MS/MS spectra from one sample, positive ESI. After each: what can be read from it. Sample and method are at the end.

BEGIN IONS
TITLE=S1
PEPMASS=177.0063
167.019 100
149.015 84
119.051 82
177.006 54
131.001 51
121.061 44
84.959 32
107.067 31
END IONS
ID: Likely metal adduct ion. This scan alone may not settle the call. RT 99 s.

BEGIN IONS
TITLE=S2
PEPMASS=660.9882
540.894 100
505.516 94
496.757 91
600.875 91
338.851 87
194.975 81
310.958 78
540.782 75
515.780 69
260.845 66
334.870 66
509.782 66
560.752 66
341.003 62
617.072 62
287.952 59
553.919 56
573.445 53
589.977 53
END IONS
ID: Likely inorganic or metal-containing ion. RT 103 s.

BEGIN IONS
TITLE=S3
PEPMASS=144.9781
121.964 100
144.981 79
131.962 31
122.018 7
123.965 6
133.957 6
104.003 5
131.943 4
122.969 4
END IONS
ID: Likely inorganic or metal-containing ion. RT 292 s.

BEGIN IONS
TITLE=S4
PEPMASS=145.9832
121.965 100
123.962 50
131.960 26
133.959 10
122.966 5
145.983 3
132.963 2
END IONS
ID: Likely inorganic or metal-containing ion. RT 512 s.

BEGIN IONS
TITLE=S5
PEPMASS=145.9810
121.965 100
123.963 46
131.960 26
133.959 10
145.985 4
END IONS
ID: Likely inorganic or metal-containing ion. RT 513 s.

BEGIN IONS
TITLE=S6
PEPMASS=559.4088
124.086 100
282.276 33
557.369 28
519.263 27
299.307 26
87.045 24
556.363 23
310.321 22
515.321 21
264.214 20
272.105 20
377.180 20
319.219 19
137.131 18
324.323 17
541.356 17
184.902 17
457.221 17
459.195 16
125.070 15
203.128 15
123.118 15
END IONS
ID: Low-mass fragments fit 124.086 C6H10N3+, 87.045 C4H7O2+. RT 545 s.

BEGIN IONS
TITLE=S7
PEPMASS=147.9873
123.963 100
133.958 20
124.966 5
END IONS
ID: Likely inorganic or metal-containing ion. RT 616 s.

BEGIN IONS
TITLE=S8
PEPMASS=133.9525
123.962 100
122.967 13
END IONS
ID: Likely inorganic or metal-containing ion. RT 624 s.

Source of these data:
Species: Homo sapiens
MS platform: maXis impact HD
Extract: 90% ethanol-water
Method: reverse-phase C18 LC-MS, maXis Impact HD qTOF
Material: stool (fecal swab)
Project: American Gut Phase 1 - Metabolomics
